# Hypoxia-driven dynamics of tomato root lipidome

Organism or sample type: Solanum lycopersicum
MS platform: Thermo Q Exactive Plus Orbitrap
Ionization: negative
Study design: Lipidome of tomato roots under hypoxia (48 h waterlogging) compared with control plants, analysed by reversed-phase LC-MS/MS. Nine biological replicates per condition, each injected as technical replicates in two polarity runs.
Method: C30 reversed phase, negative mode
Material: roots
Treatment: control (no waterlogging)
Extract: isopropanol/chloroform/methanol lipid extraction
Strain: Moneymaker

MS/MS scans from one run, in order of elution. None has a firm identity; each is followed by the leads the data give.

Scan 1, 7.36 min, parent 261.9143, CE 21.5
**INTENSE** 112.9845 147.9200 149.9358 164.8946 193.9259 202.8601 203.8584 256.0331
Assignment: Likely inorganic or metal-containing ion. (p = 0.80)

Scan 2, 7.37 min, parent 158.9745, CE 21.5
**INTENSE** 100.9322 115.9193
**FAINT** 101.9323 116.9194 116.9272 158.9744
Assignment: Likely inorganic or metal-containing ion. (p = 0.80)

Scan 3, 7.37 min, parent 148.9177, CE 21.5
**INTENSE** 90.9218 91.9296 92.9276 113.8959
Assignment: Likely inorganic or metal-containing ion. This scan alone may not settle the call. (p = 0.78)

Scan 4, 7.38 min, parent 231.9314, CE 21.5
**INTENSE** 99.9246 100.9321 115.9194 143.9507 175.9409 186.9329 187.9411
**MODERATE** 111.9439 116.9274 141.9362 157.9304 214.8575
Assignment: Likely inorganic or metal-containing ion. (p = 0.80)

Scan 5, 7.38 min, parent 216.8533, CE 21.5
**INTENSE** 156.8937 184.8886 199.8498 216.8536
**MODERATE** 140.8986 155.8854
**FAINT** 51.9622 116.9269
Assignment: Likely inorganic or metal-containing ion. (p = 0.80) The spectrum may be mixed.

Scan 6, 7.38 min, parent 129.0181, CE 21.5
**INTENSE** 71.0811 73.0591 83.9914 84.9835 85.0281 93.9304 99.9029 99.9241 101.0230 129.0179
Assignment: Likely inorganic or metal-containing ion. (p = 0.80) The spectrum may be mixed.

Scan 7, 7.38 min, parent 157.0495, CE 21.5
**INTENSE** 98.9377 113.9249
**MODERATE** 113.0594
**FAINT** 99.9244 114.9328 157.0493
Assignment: Likely inorganic or metal-containing ion. (p = 0.80) The spectrum may be mixed.

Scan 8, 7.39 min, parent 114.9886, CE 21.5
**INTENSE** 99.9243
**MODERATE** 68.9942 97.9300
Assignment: Likely inorganic or metal-containing ion. This scan alone may not settle the call. (p = 0.78) The spectrum may be mixed.

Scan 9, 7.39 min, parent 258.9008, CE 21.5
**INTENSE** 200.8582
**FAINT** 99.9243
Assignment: Likely inorganic or metal-containing ion. This scan alone may not settle the call. (p = 0.78)

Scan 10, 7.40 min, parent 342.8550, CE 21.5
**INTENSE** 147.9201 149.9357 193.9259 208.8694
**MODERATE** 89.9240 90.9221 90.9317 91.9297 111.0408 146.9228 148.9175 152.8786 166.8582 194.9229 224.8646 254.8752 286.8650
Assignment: Likely inorganic or metal-containing ion. (p = 0.80)

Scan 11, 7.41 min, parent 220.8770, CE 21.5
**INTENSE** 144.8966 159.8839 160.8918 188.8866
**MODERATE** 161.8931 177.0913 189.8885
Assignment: Likely inorganic or metal-containing ion. (p = 0.80)

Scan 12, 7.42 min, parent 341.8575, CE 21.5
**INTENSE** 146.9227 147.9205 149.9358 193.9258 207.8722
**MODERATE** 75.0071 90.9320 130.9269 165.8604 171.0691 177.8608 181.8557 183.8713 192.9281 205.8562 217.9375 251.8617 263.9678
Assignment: Likely inorganic or metal-containing ion. (p = 0.80)

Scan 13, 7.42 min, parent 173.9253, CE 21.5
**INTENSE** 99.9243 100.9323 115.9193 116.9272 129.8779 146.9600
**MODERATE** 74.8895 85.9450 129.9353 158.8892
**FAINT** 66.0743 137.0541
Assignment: Likely inorganic or metal-containing ion. (p = 0.80)

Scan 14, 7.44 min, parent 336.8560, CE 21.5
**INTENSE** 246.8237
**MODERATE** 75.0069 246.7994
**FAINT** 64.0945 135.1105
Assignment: Likely inorganic or metal-containing ion. This scan alone may not settle the call. (p = 0.78)

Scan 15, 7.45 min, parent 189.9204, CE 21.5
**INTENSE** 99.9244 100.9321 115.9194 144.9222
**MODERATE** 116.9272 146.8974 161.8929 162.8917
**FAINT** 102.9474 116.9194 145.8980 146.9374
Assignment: Likely inorganic or metal-containing ion. (p = 0.80)

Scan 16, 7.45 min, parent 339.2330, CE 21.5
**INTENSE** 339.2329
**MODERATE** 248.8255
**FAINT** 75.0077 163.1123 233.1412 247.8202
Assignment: The ion is C23H31O2-.

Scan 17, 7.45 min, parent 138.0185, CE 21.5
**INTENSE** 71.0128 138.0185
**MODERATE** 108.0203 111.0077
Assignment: Likely inorganic or metal-containing ion. This scan alone may not settle the call. (p = 0.78)

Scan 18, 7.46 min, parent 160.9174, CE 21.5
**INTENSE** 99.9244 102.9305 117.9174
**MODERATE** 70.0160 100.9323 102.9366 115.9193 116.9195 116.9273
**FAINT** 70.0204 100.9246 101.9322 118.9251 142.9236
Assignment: Likely inorganic or metal-containing ion. (p = 0.80) The spectrum may be mixed.

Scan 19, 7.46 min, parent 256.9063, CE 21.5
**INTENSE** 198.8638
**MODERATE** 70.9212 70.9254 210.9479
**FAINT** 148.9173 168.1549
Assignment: Likely inorganic or metal-containing ion. This scan alone may not settle the call. (p = 0.78)

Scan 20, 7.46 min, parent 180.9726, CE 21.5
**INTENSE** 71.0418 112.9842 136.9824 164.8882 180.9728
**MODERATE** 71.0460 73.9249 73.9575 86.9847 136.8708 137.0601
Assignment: Likely inorganic or metal-containing ion. (p = 0.80)

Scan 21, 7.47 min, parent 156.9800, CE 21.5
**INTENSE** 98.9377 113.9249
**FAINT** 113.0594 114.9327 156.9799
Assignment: Likely inorganic or metal-containing ion. (p = 0.80)

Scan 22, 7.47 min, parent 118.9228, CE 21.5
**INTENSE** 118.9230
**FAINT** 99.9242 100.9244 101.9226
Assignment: Likely inorganic or metal-containing ion. (p = 0.80)

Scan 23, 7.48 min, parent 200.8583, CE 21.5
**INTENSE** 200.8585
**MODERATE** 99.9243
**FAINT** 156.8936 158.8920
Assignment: Likely inorganic or metal-containing ion. (p = 0.80)

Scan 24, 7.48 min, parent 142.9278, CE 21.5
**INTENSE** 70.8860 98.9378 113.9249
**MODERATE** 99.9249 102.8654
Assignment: Likely inorganic or metal-containing ion. (p = 0.80)

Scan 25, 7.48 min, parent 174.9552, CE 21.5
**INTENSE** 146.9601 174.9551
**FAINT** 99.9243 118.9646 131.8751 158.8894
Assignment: Likely inorganic or metal-containing ion. (p = 0.80)
